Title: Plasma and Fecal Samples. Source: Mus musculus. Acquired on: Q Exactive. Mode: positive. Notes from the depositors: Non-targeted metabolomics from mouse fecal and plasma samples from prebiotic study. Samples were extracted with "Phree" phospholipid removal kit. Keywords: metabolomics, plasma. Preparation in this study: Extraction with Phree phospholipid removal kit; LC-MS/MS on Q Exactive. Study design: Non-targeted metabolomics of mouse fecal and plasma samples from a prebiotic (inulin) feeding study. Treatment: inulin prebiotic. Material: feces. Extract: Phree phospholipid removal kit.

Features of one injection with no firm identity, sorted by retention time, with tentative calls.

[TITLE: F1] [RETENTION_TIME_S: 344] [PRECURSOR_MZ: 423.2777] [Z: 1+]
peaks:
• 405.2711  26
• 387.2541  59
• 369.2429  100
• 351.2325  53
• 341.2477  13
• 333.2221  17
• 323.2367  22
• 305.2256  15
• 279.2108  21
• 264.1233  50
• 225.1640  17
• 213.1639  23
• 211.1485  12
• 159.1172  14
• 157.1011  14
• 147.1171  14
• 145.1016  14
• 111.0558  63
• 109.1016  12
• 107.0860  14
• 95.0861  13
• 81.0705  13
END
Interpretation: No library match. Formula: undetermined. By mass alone: 159.1172 C12H15+, 157.1011 C12H13+, 145.1016 C11H13+, 111.0558 C5H7N2O+, 107.0860 C8H11+.

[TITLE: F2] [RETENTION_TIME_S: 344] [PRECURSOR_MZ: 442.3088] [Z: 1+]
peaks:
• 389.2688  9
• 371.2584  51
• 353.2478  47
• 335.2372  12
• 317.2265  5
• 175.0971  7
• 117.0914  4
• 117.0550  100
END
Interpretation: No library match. Tentative formulas, best first: C24H45NO4P+ (96% of fragment height). By mass alone: 117.0550 C5H9O3+.

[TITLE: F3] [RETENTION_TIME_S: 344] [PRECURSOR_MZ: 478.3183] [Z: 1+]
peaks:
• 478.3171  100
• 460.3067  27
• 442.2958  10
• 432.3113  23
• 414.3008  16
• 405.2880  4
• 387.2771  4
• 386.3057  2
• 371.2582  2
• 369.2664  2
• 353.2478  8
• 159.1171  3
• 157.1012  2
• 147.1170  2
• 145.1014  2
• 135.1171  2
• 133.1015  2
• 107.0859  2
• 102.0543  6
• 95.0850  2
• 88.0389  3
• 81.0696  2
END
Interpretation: Likely formula C27H43NO6 ([M+H]+, ion C27H44NO6+). Likely class: Steroids and steroid derivatives.

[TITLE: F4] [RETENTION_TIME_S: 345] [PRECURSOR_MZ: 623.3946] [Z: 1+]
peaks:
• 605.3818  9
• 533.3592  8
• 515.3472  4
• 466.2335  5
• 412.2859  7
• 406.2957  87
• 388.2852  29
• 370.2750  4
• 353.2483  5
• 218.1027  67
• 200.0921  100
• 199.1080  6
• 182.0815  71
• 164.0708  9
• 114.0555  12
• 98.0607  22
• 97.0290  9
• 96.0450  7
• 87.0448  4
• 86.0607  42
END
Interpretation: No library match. Formula: undetermined. By mass alone: 114.0555 C5H8NO2+, 98.0607 C5H8NO+, 97.0290 C5H5O2+, 96.0450 C5H6NO+, 86.0607 C4H8NO+.

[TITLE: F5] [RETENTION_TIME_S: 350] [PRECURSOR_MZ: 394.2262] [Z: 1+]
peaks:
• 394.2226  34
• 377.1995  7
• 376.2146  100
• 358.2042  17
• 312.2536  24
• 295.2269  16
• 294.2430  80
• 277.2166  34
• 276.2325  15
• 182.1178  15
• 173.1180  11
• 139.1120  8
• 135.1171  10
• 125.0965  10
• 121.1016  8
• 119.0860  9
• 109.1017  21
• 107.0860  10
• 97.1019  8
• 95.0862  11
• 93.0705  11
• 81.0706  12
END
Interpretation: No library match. Tentative formulas, best first: C18H36NO6S+ (88% of fragment height); C21H33ClN3O2+ (90% of fragment height); C20H33N3O3P+ (94% of fragment height). Mass differences fit 2 H2O to 358.2042. By mass alone: 173.1180 C9H17O3+, 109.1017 C8H13+, 95.0862 C7H11+, 93.0705 C7H9+, 81.0706 C6H9+.

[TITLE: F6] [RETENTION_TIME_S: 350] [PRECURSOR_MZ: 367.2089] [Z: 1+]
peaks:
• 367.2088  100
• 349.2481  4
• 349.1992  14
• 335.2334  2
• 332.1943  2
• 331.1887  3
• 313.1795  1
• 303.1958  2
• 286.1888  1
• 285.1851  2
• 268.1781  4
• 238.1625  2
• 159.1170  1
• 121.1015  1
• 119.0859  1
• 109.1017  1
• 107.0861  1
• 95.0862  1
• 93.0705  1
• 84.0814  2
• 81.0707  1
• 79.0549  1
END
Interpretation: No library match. Tentative formulas, best first: C15H31N2O8+ (70% of fragment height). Mass differences fit H2O to 349.1992, 2 H2O to 331.1887. By mass alone: 107.0861 C8H11+, 95.0862 C7H11+, 93.0705 C7H9+, 84.0814 C5H10N+, 81.0707 C6H9+. Commonly read as 84.0814 (lysine or pipecolate immonium), though other structures fit.

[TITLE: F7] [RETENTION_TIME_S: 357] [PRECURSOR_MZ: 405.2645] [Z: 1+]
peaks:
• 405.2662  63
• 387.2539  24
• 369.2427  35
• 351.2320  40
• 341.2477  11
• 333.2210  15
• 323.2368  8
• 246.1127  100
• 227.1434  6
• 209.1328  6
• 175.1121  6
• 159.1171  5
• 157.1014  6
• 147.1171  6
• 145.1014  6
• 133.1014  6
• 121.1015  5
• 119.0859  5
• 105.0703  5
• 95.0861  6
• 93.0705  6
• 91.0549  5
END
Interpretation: Likely formula C24H36O5 ([M+H]+, ion C24H37O5+). Likely class: Steroids and steroid derivatives.
Structure candidates for C24H36O5 [M+H]+, most likely first: 12alpha-hydroxy-3,7-diketocholanic acid, CC(CCC(=O)O)C1CCC2C3C(=O)CC4CC(=O)CCC4(C)C3CC(O)C12C 15%; 3alpha,12alpha-Dihydroxy-6-oxo-5beta-chol-7-en-24-oic Acid, CC(CCC(=O)O)C1CCC2C3=CC(=O)C4CC(O)CCC4(C)C3CC(O)C21C 9%; 6,7-diketolithocholic acid, CC(CCC(=O)O)C1CCC2C3C(=O)C(=O)C4CC(O)CCC4(C)C3CCC12C 4%; 3alpha-Hydroxy-1,7-dioxo-5beta-cholan-24-oic Acid, CC(CCC(=O)O)C1CCC2C3C(=O)CC4CC(O)CC(=O)C4(C)C3CCC12C 4%; 2beta,3beta-Dihydroxy-6-oxo-5alpha-chol-7-en-24-oic acid, CC(CCC(=O)O)C1CCC2C3=CC(=O)C4CC(O)C(O)CC4(C)C3CCC21C 3%; other 65%

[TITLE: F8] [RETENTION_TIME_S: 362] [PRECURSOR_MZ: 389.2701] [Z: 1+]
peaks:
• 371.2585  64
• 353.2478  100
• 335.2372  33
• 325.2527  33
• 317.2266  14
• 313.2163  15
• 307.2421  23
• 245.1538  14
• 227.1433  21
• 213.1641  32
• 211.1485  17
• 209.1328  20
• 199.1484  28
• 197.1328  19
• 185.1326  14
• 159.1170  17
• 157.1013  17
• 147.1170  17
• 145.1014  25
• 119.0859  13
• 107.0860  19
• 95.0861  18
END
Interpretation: The ion is C24H37O4+. Likely class: Steroids and steroid derivatives. This scan alone may not settle the call.

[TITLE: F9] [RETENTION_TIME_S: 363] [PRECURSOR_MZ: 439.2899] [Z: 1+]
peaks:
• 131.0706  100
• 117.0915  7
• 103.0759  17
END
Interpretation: Likely formula C21H42O9 ([M+H]+, ion C21H43O9+). Likely class: Organooxygen compounds.
Structure candidates for C21H42O9 [M+H]+, most likely first: CC(O)COC(C)COC(C)COC(C)COC(C)COC(C)COC(C)C(=O)O (in silico) 15%; CC(O)COC(C)COC(C)COC(C)COC(C)COC(C)COCCC(=O)O 9%; other 76%

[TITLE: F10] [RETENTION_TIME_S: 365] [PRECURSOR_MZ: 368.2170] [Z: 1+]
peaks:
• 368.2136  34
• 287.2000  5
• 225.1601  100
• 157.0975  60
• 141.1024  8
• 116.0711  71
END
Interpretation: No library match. Formula: undetermined. By mass alone: 157.0975 C7H13N2O2+, 141.1024 C7H13N2O+, 116.0711 C5H10NO2+.

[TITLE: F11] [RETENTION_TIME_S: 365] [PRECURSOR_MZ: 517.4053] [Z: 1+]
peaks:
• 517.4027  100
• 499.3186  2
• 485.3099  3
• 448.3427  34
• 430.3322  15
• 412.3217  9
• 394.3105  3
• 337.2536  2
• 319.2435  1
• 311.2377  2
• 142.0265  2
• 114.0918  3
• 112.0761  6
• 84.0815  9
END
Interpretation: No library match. Formula: undetermined. By mass alone: 114.0918 C6H12NO+, 112.0761 C6H10NO+, 84.0815 C5H10N+. Commonly read as 84.0815 (lysine or pipecolate immonium), though other structures fit.

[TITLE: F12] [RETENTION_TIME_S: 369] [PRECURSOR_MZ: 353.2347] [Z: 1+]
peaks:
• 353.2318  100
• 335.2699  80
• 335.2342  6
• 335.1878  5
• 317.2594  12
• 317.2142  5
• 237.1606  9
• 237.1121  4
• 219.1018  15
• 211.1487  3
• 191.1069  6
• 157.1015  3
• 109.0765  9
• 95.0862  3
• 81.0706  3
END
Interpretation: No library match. Formula: undetermined. Mass differences fit HCl to 317.2594. By mass alone: 109.0765 C6H9N2+.

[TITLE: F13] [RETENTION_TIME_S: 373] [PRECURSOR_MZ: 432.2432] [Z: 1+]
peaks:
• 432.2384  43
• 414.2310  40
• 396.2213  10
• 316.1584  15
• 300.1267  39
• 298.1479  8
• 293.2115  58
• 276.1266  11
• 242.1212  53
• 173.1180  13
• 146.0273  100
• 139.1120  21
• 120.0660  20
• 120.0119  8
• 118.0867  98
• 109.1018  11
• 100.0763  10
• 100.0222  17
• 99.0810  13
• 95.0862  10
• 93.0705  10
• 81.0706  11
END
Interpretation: Likely formula C21H37NO6S ([M+H]+, ion C21H38NO6S+). This scan alone may not settle the call.
Structure candidates for C21H37NO6S [M+H]+, most likely first: CCCCCC(O)C(C=CC(=O)CCCCCCCC(=O)O)SCC(N)C(=O)O (in silico) 9%; CCCCCC1OC1C(CC(=O)CCCCCCCC(=O)O)SCC(N)C(=O)O (in silico) 5%; other 86%

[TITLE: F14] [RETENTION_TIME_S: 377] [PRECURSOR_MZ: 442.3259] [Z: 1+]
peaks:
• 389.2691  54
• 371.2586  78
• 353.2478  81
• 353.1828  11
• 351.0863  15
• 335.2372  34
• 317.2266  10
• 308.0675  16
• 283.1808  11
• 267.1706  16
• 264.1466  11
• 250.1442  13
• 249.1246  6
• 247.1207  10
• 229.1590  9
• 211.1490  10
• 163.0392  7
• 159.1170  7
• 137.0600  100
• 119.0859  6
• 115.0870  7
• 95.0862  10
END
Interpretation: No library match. Formula: undetermined. By mass alone: 159.1170 C12H15+, 119.0859 C9H11+, 115.0870 C5H11N2O+, 95.0862 C7H11+.

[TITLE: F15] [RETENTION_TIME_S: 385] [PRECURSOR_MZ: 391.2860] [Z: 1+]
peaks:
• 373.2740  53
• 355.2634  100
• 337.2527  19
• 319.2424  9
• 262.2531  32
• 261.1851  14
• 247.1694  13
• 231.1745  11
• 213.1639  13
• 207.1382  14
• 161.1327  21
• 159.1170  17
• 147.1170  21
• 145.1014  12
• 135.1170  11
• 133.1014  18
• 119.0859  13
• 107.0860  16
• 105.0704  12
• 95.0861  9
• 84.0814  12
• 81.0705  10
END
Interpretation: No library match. Formula: undetermined. By mass alone: 161.1327 C12H17+, 159.1170 C12H15+, 147.1170 C11H15+, 133.1014 C10H13+, 107.0860 C8H11+.

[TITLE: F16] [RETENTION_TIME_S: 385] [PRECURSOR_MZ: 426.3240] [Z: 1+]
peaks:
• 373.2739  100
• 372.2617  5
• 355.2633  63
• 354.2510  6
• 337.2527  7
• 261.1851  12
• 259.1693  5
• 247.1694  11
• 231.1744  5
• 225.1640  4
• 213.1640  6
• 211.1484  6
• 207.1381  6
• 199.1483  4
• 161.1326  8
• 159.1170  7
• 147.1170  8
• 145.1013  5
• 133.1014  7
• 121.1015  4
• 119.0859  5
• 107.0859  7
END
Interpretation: [M+NH4]+ of C24H40O5; best candidate, uncertain: Muricholic acid, CC(CCC(=O)O)C1CCC2C3C(O)C(O)C4CC(O)CCC4(C)C3CCC12C. Likely class: Steroids and steroid derivatives. This scan alone may not settle the call.
Structure candidates for C24H40O5 [M+NH4]+, most likely first: Muricholic acid, CC(CCC(=O)O)C1CCC2C3C(O)C(O)C4CC(O)CCC4(C)C3CCC12C 68%; CC(CCC(=O)O)C1CCC2C3C(O)CC4CC(O)CCC4(C)C3C(O)CC12C 4%; other 28%

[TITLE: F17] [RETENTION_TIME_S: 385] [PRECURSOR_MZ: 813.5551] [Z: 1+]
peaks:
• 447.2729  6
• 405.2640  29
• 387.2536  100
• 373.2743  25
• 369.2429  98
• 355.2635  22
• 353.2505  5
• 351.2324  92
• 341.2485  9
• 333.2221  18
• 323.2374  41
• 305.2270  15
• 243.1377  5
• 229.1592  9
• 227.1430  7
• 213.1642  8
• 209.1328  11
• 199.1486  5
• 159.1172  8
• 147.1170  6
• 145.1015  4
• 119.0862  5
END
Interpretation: Ion formula probably C48H77O10+.

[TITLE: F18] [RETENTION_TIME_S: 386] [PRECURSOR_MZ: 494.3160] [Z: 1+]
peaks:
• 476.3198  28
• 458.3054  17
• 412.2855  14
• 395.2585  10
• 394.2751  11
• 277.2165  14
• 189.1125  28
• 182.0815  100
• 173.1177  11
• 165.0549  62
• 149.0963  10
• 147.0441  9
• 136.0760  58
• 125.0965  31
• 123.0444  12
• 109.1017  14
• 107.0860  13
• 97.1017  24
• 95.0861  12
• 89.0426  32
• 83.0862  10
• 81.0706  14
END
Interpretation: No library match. Tentative formulas, best first: C24H50NO5P2+ (88% of fragment height). By mass alone: 136.0760 C8H10NO+, 125.0965 C8H13O+, 109.1017 C8H13+, 97.1017 C7H13+, 81.0706 C6H9+. Commonly read as 136.0760 (tyrosine immonium), though other structures fit.

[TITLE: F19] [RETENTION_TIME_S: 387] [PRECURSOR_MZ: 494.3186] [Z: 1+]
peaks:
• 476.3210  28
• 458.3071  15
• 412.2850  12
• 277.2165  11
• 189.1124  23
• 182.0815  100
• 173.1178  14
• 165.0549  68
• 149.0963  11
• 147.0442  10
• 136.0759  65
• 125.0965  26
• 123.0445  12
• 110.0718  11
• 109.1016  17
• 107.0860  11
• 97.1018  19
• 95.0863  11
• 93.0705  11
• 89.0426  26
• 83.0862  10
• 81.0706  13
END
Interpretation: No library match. Formula: undetermined. By mass alone: 173.1178 C9H17O3+, 136.0759 C8H10NO+, 125.0965 C8H13O+, 109.1016 C8H13+, 97.1018 C7H13+. Commonly read as 136.0759 (tyrosine immonium), though other structures fit.

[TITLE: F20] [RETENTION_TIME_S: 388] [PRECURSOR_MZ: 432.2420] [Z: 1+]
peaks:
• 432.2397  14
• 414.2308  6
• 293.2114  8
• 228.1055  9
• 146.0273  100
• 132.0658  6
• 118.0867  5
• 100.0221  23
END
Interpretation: Likely formula C21H37NO6S ([M+H]+, ion C21H38NO6S+). This scan alone may not settle the call.
Structure candidates for C21H37NO6S [M+H]+, most likely first: CCCCCC(O)C(C=CC(=O)CCCCCCCC(=O)O)SCC(N)C(=O)O (in silico) 10%; CCCCCC1OC1C(CC(=O)CCCCCCCC(=O)O)SCC(N)C(=O)O (in silico) 6%; other 84%

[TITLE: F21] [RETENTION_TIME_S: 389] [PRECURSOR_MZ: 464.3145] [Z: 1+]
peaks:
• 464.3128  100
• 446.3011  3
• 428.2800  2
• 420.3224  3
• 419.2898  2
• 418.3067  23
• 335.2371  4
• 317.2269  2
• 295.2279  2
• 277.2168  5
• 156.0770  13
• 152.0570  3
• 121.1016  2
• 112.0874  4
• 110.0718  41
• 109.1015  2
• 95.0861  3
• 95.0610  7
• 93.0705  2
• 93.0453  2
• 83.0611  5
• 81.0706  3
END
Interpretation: Ion formula probably C25H42N3O5+. This scan alone may not settle the call.

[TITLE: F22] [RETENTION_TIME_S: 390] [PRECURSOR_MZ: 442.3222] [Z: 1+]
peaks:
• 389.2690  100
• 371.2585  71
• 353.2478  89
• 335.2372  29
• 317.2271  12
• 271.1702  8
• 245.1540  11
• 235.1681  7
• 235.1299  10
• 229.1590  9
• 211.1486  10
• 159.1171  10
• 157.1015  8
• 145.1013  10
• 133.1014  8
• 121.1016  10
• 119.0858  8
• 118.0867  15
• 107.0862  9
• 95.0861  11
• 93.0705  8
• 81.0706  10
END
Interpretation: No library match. Formula: undetermined. By mass alone: 145.1013 C11H13+, 121.1016 C9H13+, 118.0867 C5H12NO2+, 95.0861 C7H11+, 81.0706 C6H9+.
